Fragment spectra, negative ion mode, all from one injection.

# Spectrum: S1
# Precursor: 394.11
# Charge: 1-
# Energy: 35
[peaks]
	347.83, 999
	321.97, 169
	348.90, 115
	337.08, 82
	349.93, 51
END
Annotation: Best ion formula, uncertain: C17H20N3O6S-. Another ion of the same compound would help confirm this. Retention time: 2.5 min.

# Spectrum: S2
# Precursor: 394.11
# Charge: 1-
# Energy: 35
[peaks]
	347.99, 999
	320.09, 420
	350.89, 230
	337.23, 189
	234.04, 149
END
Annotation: Best ion formula, uncertain: C17H20N3O6S-. Another ion of the same compound would help confirm this. Retention time: 2.5 min.

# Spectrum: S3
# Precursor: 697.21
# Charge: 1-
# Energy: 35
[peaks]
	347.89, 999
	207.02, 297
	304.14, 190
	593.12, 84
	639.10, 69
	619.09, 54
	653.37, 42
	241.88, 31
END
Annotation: Best ion formula, uncertain: C32H37N6O8S2-. Another ion of the same compound would help confirm this. Retention time: 2.5 min.

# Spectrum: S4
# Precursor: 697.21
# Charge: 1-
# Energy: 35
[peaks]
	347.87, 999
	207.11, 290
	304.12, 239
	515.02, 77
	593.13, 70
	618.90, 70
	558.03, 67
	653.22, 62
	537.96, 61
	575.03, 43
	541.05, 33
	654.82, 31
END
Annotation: Best ion formula, uncertain: C32H37N6O8S2-. Another ion of the same compound would help confirm this. Retention time: 2.8 min.

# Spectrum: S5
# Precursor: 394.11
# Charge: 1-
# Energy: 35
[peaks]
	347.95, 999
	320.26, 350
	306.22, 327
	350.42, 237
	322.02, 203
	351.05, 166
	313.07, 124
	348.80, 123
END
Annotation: Best ion formula, uncertain: C17H20N3O6S-. Another ion of the same compound would help confirm this. Retention time: 2.8 min.

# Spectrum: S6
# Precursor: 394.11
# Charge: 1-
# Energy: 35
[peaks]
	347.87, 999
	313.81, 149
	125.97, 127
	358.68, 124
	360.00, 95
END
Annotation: Best ion formula, uncertain: C17H20N3O6S-. Another ion of the same compound would help confirm this. Retention time: 2.9 min.

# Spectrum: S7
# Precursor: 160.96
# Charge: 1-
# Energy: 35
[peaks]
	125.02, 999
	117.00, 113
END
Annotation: Best ion formula, uncertain: C6H3Cl2O-. Possibly formed in the source. Retention time: 2.9 min.

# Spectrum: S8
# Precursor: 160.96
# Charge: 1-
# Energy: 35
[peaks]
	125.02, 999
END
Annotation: Ion formula C6H3Cl2O-; adduct and structure open. Possibly formed in the source. Retention time: 2.9 min.

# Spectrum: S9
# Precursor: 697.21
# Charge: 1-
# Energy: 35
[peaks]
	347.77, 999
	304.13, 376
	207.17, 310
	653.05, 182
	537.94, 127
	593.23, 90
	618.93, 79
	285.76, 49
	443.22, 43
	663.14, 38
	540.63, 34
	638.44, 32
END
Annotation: Best ion formula, uncertain: C32H37N6O8S2-. Another ion of the same compound would help confirm this. Retention time: 2.9 min.

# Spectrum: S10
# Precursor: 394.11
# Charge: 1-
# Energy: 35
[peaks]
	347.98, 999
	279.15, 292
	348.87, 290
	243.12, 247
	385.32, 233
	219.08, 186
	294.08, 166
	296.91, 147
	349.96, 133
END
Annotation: Best ion formula, uncertain: C17H20N3O6S-. Another ion of the same compound would help confirm this. Retention time: 2.9 min.

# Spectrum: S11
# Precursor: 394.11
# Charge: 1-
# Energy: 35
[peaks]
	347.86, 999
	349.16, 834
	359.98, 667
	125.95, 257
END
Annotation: Best ion formula, uncertain: C17H20N3O6S-. Another ion of the same compound would help confirm this. Retention time: 3.0 min.

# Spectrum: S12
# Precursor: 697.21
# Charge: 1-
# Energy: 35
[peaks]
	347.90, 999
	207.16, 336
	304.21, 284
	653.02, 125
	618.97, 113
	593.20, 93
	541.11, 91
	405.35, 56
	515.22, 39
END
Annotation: Best ion formula, uncertain: C32H37N6O8S2-. Another ion of the same compound would help confirm this. Retention time: 3.0 min.

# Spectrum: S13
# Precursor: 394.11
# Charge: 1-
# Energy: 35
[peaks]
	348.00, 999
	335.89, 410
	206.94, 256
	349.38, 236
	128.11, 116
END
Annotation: Best ion formula, uncertain: C17H20N3O6S-. Another ion of the same compound would help confirm this. Retention time: 3.0 min.

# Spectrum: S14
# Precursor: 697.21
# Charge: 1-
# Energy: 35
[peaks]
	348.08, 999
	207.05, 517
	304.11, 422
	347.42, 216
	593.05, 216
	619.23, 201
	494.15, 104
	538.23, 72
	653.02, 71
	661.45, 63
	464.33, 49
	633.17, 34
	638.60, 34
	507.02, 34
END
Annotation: Likely Ampicillin, CC1(C)SC2C(NC(=O)C(N)c3ccccc3)C(=O)N2C1C(=O)O or a close isomer (C16H19N3O4S, [2M-H]-). Another ion of the same compound would help confirm this. (p = 0.72). Retention time: 3.0 min.

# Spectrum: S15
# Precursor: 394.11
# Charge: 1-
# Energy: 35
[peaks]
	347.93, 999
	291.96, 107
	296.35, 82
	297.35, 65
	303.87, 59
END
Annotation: Best ion formula, uncertain: C17H20N3O6S-. Another ion of the same compound would help confirm this. Retention time: 3.0 min.

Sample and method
Listed for the study as a whole: Jatropha curcas, blank sample
Instrument: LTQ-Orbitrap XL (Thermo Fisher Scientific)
This injection: isolate: KDRI2022_SE15_JC0001; tissue: fruit; dev stage: stage 1 (female flower-buds); organism: Jatropha curcas
Title: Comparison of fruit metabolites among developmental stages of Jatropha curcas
